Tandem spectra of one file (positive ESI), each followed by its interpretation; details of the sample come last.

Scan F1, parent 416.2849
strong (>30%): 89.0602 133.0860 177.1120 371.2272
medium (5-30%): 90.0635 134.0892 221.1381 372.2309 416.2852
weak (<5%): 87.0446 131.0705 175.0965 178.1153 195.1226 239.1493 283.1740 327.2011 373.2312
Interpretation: Ion C18H42NO9+, likely [M+NH4]+ of C18H38O9; structure open. Likely class: Organooxygen compounds. Confidence 0.84. tR 2.0 min.
Annotated peaks: 416.2852: C18H42NO9+ (precursor); 371.2272: C16H35O9+ (C2H7N lost); 327.2011: C14H31O8+ (C4H11NO lost); 221.1381: C10H21O5+; 177.1120: C8H17O4+; 89.0602: C4H9O2+; 87.0446: C4H7O2+
Chance of each structure for C18H38O9 [M+NH4]+: 3,6,9,12,15,18,21,24-octaoxahexacosan-1-ol, CCOCCOCCOCCOCCOCCOCCOCCOCCO 0.41; something else 0.59

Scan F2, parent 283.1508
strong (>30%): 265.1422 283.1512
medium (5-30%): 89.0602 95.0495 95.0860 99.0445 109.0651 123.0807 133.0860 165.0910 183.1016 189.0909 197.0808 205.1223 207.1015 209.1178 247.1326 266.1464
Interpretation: Ion C13H24NaO5+, likely [M+Na]+ of C13H24O5; structure open. This scan alone may not settle the call. Confidence 0.75. tR 2.0 min.
Annotated peaks: 283.1512: C13H24NaO5+ (precursor); 265.1422: C13H22NaO4+ (H2O lost); 209.1178: C12H17O3+ (CH7NaO2 lost); 205.1223: C13H17O2+ (H7NaO3 lost); 183.1016: C10H15O3+; 165.0910: C10H13O2+; 123.0807: C8H11O+; 109.0651: C7H9O+; 99.0445: C5H7O2+; 95.0860: C7H11+; 95.0495: C6H7O+; 89.0602: C4H9O2+

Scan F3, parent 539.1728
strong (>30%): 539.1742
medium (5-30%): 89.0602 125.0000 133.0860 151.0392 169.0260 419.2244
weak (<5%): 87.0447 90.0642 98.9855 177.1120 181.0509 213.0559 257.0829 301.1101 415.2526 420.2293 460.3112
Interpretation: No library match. Formula: undetermined. Small ions: 89.0602 C4H9O2+, 87.0447 C4H7O2+. tR 2.0 min.

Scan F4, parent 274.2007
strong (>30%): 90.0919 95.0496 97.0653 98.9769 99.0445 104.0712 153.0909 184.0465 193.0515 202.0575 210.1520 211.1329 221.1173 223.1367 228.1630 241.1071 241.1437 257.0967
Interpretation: Best ion formula, uncertain: C14H28NO4+. Much of the strong signal is not assigned to this ion. tR 2.0 min.

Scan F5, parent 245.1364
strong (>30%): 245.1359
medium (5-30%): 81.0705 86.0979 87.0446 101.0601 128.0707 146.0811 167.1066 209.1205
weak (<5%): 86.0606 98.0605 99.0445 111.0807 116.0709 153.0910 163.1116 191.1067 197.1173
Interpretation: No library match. Formula: undetermined. Small ions: 98.0605 C5H8NO+, 86.0606 C4H8NO+, 81.0705 C6H9+. tR 2.0 min.

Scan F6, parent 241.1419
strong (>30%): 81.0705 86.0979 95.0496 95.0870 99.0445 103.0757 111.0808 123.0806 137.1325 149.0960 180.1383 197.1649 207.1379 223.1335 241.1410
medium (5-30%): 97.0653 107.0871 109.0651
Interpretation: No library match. Formula: undetermined. Small ions: 137.1325 C10H17+, 123.0806 C8H11O+, 111.0808 C7H11O+, 109.0651 C7H9O+, 103.0757 C5H11O2+, 99.0445 C5H7O2+, 97.0653 C6H9O+, 95.0496 C6H7O+. tR 2.0 min.

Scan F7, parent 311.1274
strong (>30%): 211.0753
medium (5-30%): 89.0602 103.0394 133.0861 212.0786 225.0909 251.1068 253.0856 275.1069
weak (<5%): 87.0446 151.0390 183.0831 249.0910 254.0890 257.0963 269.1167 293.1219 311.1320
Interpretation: Best ion formula, uncertain: C19H19O4+. The call may need more than this one scan. Confidence 0.67. tR 2.0 min.
Annotated peaks: 311.1320: C19H19O4+ (precursor); 275.1069: C19H15O2+ (2 H2O lost); 269.1167: C17H17O3+ (C2H2O lost); 257.0963: C19H13O+ (3 H2O lost); 253.0856: C16H13O3+ (C3H6O lost); 251.1068: C17H15O2+ (C2H4O2 lost); 249.0910: C17H13O2+ (C2H6O2 lost); 225.0909: C15H13O2+ (C4H6O2 lost); 211.0753: C14H11O2+; 103.0394: C4H7O3+

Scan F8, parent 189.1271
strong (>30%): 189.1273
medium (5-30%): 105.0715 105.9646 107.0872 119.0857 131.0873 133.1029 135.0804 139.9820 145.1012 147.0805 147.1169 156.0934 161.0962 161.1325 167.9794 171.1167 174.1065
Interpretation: Ion formula C13H17O+; adduct and structure open. tR 2.0 min.

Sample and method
Listed for the study as a whole: Homo sapiens, environmental samples
Acquired on: Orbitrap (Q-Exactive)
Preparation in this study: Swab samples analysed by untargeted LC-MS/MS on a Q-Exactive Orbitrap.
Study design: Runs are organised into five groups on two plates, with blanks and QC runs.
Material: swab
